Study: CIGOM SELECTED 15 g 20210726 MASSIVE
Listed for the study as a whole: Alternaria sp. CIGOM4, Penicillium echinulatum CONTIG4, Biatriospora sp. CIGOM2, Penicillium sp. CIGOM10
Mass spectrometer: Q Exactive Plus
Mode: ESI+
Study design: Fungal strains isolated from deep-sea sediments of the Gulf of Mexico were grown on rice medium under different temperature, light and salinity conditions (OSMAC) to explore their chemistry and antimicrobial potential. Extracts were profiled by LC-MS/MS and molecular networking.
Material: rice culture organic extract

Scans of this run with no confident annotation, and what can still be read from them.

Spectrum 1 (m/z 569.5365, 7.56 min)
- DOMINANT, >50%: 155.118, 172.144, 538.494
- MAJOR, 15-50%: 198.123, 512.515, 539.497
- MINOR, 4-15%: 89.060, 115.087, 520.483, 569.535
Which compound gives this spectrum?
Losses from the precursor: CH5N to 538.494. Low-mass fragments fit 172.144 C8H18N3O+, 155.118 C8H15N2O+, 115.087 C5H11N2O+, 89.060 C4H9O2+. Formula candidates: C33H69N4O3+ 0.10. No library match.

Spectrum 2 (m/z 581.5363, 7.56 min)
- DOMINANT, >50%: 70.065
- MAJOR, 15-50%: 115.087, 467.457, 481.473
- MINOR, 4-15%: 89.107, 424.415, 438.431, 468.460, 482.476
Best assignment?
Low-mass fragments fit 115.087 C5H11N2O+, 70.065 C4H8N+. Commonly read as 70.065 (proline immonium), though other structures fit. Formula candidates: C34H69N4O3+ 0.32. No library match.

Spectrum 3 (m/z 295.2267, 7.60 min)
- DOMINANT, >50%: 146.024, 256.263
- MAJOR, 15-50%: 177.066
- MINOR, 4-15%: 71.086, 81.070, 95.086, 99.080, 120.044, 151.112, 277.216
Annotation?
The ion is C18H31O3+. Some main peaks are unassigned, so the spectrum may be mixed.

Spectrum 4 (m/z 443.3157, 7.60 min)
- DOMINANT, >50%: 69.070 [C5H9+]
- MAJOR, 15-50%: 57.070 [C4H9+], 81.070 [C6H9+], 83.085 [C6H11+], 95.086 [C7H11+], 109.101 [C8H13+], 121.101 [C9H13+], 135.117 [C10H15+], 163.111 [C11H15O+], 411.299
What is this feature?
Best ion formula, uncertain: C28H43O4+. Another ion of the same compound would help confirm this.

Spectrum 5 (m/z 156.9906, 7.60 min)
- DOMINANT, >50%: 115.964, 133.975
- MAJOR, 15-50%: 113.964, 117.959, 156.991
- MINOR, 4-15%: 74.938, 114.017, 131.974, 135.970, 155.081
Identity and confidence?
No confident formula. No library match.

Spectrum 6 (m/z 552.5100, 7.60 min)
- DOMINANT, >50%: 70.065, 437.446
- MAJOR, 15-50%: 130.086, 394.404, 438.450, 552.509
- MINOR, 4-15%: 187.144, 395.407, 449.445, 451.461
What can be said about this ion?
Low-mass fragments fit 130.086 C6H12NO2+, 70.065 C4H8N+. Commonly read as 70.065 (proline immonium), though other structures fit. No confident formula. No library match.

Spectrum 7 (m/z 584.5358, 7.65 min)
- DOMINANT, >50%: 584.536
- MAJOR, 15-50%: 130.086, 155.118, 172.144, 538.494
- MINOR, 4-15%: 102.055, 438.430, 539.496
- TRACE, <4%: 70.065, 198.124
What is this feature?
Losses from the precursor: C2H6O to 538.494. Formula candidates: C34H70N3O4+ 0.79. Assuming C34H70N3O4+: peaks explained: 538.494 C32H64N3O3+, 438.430 C28H56NO2+, 198.124 C9H16N3O2+, 172.144 C8H18N3O+, 155.118 C8H15N2O+, 130.086 C6H12NO2+, 102.055 C4H8NO2+, 70.065 C4H8N+. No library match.

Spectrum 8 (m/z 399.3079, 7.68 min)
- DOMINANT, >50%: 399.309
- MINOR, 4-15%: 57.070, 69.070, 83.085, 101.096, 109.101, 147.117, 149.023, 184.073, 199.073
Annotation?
Low-mass fragments fit 147.117 C11H15+, 109.101 C8H13+, 101.096 C6H13O+, 83.085 C6H11+, 69.070 C5H9+, 57.070 C4H9+. No confident formula. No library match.

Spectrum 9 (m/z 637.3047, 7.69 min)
- DOMINANT, >50%: 525.180 [C25H35O8P2+], 581.243 [C29H43O8P2+ (loss of C4H8)]
- MAJOR, 15-50%: 57.070 [C4H9+], 337.023 [C11H15O8P2+], 393.086 [C15H23O8P2+], 469.117 [C21H27O8P2+], 526.184, 582.246
- MINOR, 4-15%: 147.117 [C11H15+], 239.047 [C11H12O4P+]
Identity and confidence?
Best ion formula, uncertain: C33H51O8P2+.
Ranked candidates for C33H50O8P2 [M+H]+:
CC(C)(C)c1ccc(OP2(=O)OCC3(CO2)COP(=O)(Oc2ccc(C(C)(C)C)cc2C(C)(C)C)OC3)c(C(C)(C)C)c1 47%
something else 53%

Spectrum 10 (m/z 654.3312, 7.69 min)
- DOMINANT, >50%: 581.243 [C29H43O8P2+ (loss of C4H11N)]
- MAJOR, 15-50%: 525.180 [C25H35O8P2+], 582.246
- MINOR, 4-15%: 337.023 [C11H15O8P2+], 393.086 [C15H23O8P2+], 469.117 [C21H27O8P2+], 526.183, 637.305 [C33H51O8P2+ (loss of NH3)], 638.307
What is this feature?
Best ion formula, uncertain: C33H54NO8P2+. The call may need more than this one scan.
Ranked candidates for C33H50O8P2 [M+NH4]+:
CC(C)(C)c1ccc(OP2(=O)OCC3(CO2)COP(=O)(Oc2ccc(C(C)(C)C)cc2C(C)(C)C)OC3)c(C(C)(C)C)c1 34%
something else 66%

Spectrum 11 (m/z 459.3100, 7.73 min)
- DOMINANT, >50%: 69.070 [C5H9+], 149.133 [C11H17+], 315.232 [C21H31O2+]
- MAJOR, 15-50%: 57.070 [C4H9+], 83.086 [C6H11+], 125.133 [C9H17+], 191.106 [C12H15O2+], 219.211 [C16H27+], 245.153 [C16H21O2+], 316.235
What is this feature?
[M+H]+ of C28H42O5; a weak lead is Chaxine B, CC(C)C(C)C=CC(C)C1CCC2C(=CC(=O)OC3(C)CCC(O)CC3=O)C(=O)CCC21C or something close to it.
Ranked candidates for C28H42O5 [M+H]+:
Chaxine B, CC(C)C(C)C=CC(C)C1CCC2C(=CC(=O)OC3(C)CCC(O)CC3=O)C(=O)CCC21C 41%
CC(C)C(C)C=CC(C)C1CCC2C(=CC(=O)OC3CCC(C)(O)C(=O)C3)C(=O)CCC21C 16%
something else 43%

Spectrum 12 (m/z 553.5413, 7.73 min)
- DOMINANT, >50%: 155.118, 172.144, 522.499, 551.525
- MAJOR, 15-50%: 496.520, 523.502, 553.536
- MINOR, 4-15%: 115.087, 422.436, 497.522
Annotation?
Losses from the precursor: CH5N to 522.499. Low-mass fragments fit 172.144 C8H18N3O+, 155.118 C8H15N2O+, 115.087 C5H11N2O+. Formula candidates: C33H69N4O2+ 0.27. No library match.

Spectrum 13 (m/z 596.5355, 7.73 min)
- DOMINANT, >50%: 70.065 [C4H8N+], 481.472 [C30H61N2O2+]
- MAJOR, 15-50%: 130.086 [C6H12NO2+], 438.430 [C28H56NO2+], 482.475, 596.536 [C35H70N3O4+ precursor]
- MINOR, 4-15%: 102.055 [C4H8NO2+], 439.434, 493.472 [C31H61N2O2+], 495.488 [C31H63N2O2+]
Identity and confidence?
Best ion formula, uncertain: C35H70N3O4+.

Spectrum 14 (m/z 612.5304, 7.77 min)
- DOMINANT, >50%: 70.065 [C4H8N+]
- MAJOR, 15-50%: 438.430 [C28H56NO2+]
- MINOR, 4-15%: 72.081 [C4H10N+], 116.071 [C5H10NO2+], 143.118 [C7H15N2O+], 144.102 [C7H14NO2+], 439.433, 493.472 [C31H61N2O2+], 509.468 [C31H61N2O3+], 612.534 [C35H70N3O5+ precursor]
Annotation?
Likely formula C35H66N2O5 ([M+NH4]+, ion C35H70N3O5+). Likely class: Carboxylic acids and derivatives.

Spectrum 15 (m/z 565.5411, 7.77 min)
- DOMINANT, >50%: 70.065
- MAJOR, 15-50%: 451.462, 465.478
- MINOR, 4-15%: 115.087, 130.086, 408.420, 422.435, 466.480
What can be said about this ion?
Low-mass fragments fit 115.087 C5H11N2O+, 70.065 C4H8N+. Commonly read as 70.065 (proline immonium), though other structures fit. Formula candidates: C34H69N4O2+ 0.21. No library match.

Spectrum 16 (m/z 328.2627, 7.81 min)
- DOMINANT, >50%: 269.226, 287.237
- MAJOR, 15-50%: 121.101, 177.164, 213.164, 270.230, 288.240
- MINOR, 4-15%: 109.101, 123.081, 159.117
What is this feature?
Formula candidates: C22H34NO+ 0.53. Assuming C22H34NO+: assigned ions: 287.237 C20H31O+, 269.226 C20H29+, 213.164 C16H21+, 177.164 C13H21+, 159.117 C12H15+, 123.081 C8H11O+, 121.101 C9H13+, 109.101 C8H13+. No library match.

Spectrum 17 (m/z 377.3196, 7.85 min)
- DOMINANT, >50%: 69.070 [C5H9+]
- MAJOR, 15-50%: 57.070 [C4H9+], 83.086 [C6H11+], 157.101 [C12H13+], 251.179 [C19H23+], 335.168, 377.320 [C28H41+ precursor]
- MINOR, 4-15%: 81.070 [C6H9+], 252.186, 375.305
Annotation?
Likely formula C28H44O2 ([M+H-2H2O]+, ion C28H41+). Likely class: Steroids and steroid derivatives.
Ranked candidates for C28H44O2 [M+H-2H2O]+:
5,6-Epoxyergosterol, CC(C)C(C)C=CC(C)C1CCC2C3=CC4OC45CC(O)CCC5(C)C3CCC21C 10%
CC(C)C(C)C=CC(C)C1CCC2C3=CCC4(O)CC(O)CCC4(C)C3=CCC21C (in silico) 4%
CC(C)C(C)C=CC(C)C1CCC2C3=CC(O)C4=CC(O)CCC4(C)C3CCC21C (in silico) 4%
something else 82%

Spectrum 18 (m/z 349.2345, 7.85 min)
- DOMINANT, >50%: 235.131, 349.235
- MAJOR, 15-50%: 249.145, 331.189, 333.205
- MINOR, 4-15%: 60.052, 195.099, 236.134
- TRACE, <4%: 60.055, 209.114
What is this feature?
The ion is C19H34NaO4+. Another ion of the same compound would help confirm this.

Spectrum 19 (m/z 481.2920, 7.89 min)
- DOMINANT, >50%: 481.292 [C28H42NaO5+ precursor]
- MAJOR, 15-50%: 355.224 [C21H32NaO3+]
- MINOR, 4-15%: 69.070 [C5H9+], 81.070 [C6H9+], 89.060, 95.085 [C7H11+], 114.055, 168.138, 340.321, 479.332
What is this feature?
Likely formula C28H42O5 ([M+Na]+, ion C28H42NaO5+). Likely class: Prenol lipids. A better scan would help confirm this.
Ranked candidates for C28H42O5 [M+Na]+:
Chaxine B, CC(C)C(C)C=CC(C)C1CCC2C(=CC(=O)OC3(C)CCC(O)CC3=O)C(=O)CCC21C 29%
CC(C)C(C)C=CC(C)C1CCC2C(=CC(=O)OC3CCC(C)(O)C(=O)C3)C(=O)CCC21C 4%
something else 67%

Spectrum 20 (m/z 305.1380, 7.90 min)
- DOMINANT, >50%: 177.091 [C11H13O2+], 205.086 [C12H13O3+], 223.096 [C12H15O4+ (loss of C5H6O)]
- MAJOR, 15-50%: 71.049 [C4H7O+], 147.080 [C10H11O+], 159.080 [C11H11O+], 175.112 [C12H15O+], 217.122 [C14H17O2+ (loss of C3H4O3)], 245.117 [C15H17O3+ (loss of C2H4O2)], 263.128 [C15H19O4+ (loss of C2H2O)]
What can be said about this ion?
Best ion formula, uncertain: C17H21O5+.

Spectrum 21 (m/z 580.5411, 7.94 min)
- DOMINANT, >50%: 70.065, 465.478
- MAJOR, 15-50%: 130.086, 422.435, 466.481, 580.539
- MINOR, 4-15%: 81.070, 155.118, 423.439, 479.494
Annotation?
Low-mass fragments fit 155.118 C8H15N2O+, 130.086 C6H12NO2+, 81.070 C6H9+, 70.065 C4H8N+. Commonly read as 70.065 (proline immonium), though other structures fit. Formula candidates: C35H70N3O3+ 0.13. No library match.

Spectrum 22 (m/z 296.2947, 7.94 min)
- DOMINANT, >50%: 146.024, 256.263 [C16H34NO+ (loss of C3H4)], 296.295 [C19H38NO+ precursor]
- MAJOR, 15-50%: 57.070 [C4H9+], 69.070 [C5H9+], 71.086 [C5H11+], 83.085 [C6H11+], 97.101 [C7H13+], 128.107 [C7H14NO+], 177.066
What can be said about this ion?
Best ion formula, uncertain: C19H38NO+.

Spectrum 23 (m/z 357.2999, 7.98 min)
- DOMINANT, >50%: 69.070 [C5H9+], 81.070 [C6H9+], 83.086 [C6H11+], 95.086 [C7H11+], 97.101 [C7H13+], 109.101 [C8H13+], 121.101 [C9H13+], 135.117 [C10H15+], 247.242 [C18H31+], 265.252 [C18H33O+ (loss of C3H8O3)]
Annotation?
A weak lead: MG 18:1, C21H40O4, [M+H]+.

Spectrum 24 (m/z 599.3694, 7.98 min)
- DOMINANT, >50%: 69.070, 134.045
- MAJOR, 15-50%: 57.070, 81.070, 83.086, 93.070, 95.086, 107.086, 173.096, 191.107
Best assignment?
Low-mass fragments fit 107.086 C8H11+, 95.086 C7H11+, 93.070 C7H9+, 83.086 C6H11+, 81.070 C6H9+, 69.070 C5H9+, 57.070 C4H9+. Formula candidates: C34H51N2O7+ 0.26. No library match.

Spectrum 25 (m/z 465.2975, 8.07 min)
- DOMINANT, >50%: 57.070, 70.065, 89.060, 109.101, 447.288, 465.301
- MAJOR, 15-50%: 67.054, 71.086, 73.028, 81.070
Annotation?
Losses from the precursor: H2O to 447.288. Low-mass fragments fit 109.101 C8H13+, 89.060 C4H9O2+, 81.070 C6H9+, 73.028 C3H5O2+, 71.086 C5H11+, 70.065 C4H8N+, 67.054 C5H7+, 57.070 C4H9+. Commonly read as 89.060 (polyethylene glycol unit), 70.065 (proline immonium), though other structures fit. No confident formula. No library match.

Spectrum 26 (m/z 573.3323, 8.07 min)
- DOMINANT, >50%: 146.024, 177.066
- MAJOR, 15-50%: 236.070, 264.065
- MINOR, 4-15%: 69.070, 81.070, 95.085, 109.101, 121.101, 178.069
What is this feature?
Low-mass fragments fit 121.101 C9H13+, 109.101 C8H13+, 95.085 C7H11+, 81.070 C6H9+, 69.070 C5H9+. No confident formula. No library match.

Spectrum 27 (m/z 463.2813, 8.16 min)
- DOMINANT, >50%: 463.281 [C28H40NaO4+ precursor]
- MAJOR, 15-50%: 355.224 [C21H32NaO3+]
- MINOR, 4-15%: 356.227
- TRACE, <4%: 396.251
What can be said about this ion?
Likely formula C28H40O4 ([M+Na]+, ion C28H40NaO4+).
Ranked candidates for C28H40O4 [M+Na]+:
Jiangxienone, CC(C)C(C)C=CC(C)C1CCC2C(=CC(=O)OC3(C)CCC=CC3=O)C(=O)CCC21C 48%
something else 52%

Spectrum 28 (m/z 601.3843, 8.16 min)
- DOMINANT, >50%: 134.045 [C4H8NO4+]
- MAJOR, 15-50%: 69.070 [C5H9+], 107.085 [C8H11+], 173.096 [C12H13O+], 175.112 [C12H15O+]
- MINOR, 4-15%: 81.070 [C6H9+], 83.085 [C6H11+], 88.039 [C3H6NO2+], 95.086 [C7H11+], 157.101 [C12H13+]
Best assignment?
Best ion formula, uncertain: C34H53N2O7+.

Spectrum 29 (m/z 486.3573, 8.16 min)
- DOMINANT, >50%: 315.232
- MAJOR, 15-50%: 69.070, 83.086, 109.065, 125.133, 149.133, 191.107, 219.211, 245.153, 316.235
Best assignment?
Formula candidates: C30H48NO4+ 0.89. Assuming C30H48NO4+: fragment formulas: 315.232 C21H31O2+, 245.153 C16H21O2+, 219.211 C16H27+, 191.107 C12H15O2+, 149.133 C11H17+, 125.133 C9H17+, 109.065 C7H9O+, 83.086 C6H11+, 69.070 C5H9+. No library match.

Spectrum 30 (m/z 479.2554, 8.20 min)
- DOMINANT, >50%: 479.257 [C28H40KO4+ precursor]
- MAJOR, 15-50%: 57.070 [C4H9+], 69.070 [C5H9+], 81.070 [C6H9+], 95.086 [C7H11+], 109.101 [C8H13+]
- MINOR, 4-15%: 67.054 [C5H7+], 83.086 [C6H11+], 96.924, 399.306
Identity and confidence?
Likely formula C28H40O4 ([M+K]+, ion C28H40KO4+). Another ion of the same compound would help confirm this.

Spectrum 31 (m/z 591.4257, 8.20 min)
- DOMINANT, >50%: 411.362 [C29H47O+]
- MAJOR, 15-50%: 412.365
- MINOR, 4-15%: 81.070 [C6H9+], 95.086 [C7H11+], 109.101 [C8H13+], 429.371 [C29H49O2+]
What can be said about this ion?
[M+H]+ of C35H58O7; a weak lead is CCC(CCC(C)C1CCC2C3C(=O)C=C4CC(OC5OC(CO)C(O)C(O)C5O)CCC4(C)C3CCC12C)C(C)C or something close to it. Likely class: Steroids and steroid derivatives.
Ranked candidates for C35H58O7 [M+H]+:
CCC(CCC(C)C1CCC2C3C(=O)C=C4CC(OC5OC(CO)C(O)C(O)C5O)CCC4(C)C3CCC12C)C(C)C 65%
something else 35%

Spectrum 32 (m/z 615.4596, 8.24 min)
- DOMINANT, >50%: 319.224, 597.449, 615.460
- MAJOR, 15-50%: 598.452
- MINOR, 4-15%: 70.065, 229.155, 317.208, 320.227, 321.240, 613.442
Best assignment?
Losses from the precursor: H2O to 597.449. Low-mass fragments fit 70.065 C4H8N+. No confident formula. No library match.

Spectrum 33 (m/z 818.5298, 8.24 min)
- DOMINANT, >50%: 635.464
- MAJOR, 15-50%: 86.096 [C5H12N+], 146.982 [C2H5NaO4P+], 636.468
- MINOR, 4-15%: 184.073, 637.471
Identity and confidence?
A weak lead: PC 36:5;O, C44H78NO9P, [M+Na]+.

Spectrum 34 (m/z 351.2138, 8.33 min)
- DOMINANT, >50%: 351.214 [C18H32NaO5+ precursor]
- MAJOR, 15-50%: 333.203 [C18H30NaO4+ (loss of H2O)]
- MINOR, 4-15%: 195.099 [C9H16NaO3+], 216.065
- TRACE, <4%: 59.940, 88.076, 209.115 [C10H18NaO3+], 225.110 [C10H18NaO4+], 289.214 [C17H30NaO2+ (loss of CH2O3)], 334.206
Best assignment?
Best ion formula, uncertain: C18H32NaO5+.
